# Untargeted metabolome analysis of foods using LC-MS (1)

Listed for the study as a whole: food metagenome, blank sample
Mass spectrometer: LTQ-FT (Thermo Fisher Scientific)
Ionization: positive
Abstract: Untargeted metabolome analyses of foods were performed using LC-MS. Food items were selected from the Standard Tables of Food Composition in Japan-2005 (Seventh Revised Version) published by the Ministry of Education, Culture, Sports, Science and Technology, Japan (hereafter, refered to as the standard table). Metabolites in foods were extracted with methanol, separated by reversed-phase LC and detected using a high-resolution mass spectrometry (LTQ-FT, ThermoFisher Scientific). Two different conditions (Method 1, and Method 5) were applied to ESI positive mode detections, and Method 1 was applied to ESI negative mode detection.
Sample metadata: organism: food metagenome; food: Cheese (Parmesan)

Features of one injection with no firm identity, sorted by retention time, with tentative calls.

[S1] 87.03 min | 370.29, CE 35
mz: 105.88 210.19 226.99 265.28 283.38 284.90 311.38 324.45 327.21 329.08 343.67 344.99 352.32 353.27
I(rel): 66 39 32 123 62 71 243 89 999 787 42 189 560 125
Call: Tentative composition C21H40NO4+. This spectrum alone may not be enough to confirm it.

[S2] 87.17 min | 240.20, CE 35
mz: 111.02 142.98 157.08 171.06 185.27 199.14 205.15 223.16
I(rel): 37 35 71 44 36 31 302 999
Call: Tentative composition C14H26NO2+. This spectrum alone may not be enough to confirm it.

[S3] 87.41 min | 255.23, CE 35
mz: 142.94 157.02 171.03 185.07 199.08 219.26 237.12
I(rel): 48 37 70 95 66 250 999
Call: Tentative composition C16H31O2+. This spectrum alone may not be enough to confirm it.

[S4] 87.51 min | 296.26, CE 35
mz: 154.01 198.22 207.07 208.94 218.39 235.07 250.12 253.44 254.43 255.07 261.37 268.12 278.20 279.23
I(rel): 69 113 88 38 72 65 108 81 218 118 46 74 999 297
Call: Tentative composition C18H34NO2+. This spectrum alone may not be enough to confirm it.

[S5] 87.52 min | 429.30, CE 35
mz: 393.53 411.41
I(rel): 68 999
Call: Tentative composition C27H41O4+. This spectrum alone may not be enough to confirm it.

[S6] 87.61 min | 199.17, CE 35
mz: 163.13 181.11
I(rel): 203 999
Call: Tentative composition C12H23O2+. This spectrum alone may not be enough to confirm it.

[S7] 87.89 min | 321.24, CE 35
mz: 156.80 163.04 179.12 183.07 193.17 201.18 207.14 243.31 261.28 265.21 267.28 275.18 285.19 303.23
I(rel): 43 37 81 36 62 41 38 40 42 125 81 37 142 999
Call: Tentative composition C20H33O3+. This spectrum alone may not be enough to confirm it.

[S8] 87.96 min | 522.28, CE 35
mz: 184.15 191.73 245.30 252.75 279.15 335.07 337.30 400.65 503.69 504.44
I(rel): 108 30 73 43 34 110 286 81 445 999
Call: Tentative composition C24H45NO9P+. This spectrum alone may not be enough to confirm it.

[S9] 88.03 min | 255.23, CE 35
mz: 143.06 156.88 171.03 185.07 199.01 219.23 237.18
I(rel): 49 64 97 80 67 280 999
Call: Tentative composition C16H31O2+. This spectrum alone may not be enough to confirm it.

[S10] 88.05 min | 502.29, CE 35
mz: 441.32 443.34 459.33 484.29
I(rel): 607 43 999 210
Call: Tentative composition C23H46NNaO7P+. Another ion of the same compound would help confirm this.

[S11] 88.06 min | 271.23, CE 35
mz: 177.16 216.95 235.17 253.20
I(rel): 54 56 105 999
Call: Tentative composition C16H31O3+. This spectrum alone may not be enough to confirm it.

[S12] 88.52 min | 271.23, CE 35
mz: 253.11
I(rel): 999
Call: Tentative composition C16H31O3+. This spectrum alone may not be enough to confirm it.

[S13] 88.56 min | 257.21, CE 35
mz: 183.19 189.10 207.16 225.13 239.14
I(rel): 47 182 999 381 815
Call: Tentative composition C15H29O3+. This spectrum alone may not be enough to confirm it.

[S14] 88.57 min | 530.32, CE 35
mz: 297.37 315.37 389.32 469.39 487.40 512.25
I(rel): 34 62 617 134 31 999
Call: Tentative composition C27H49NO7P+. This spectrum alone may not be enough to confirm it.

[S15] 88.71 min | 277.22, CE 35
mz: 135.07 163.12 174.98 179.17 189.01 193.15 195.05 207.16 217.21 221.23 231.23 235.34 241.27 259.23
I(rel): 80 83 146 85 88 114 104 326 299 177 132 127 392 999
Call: Tentative composition C18H29O2+. This spectrum alone may not be enough to confirm it.
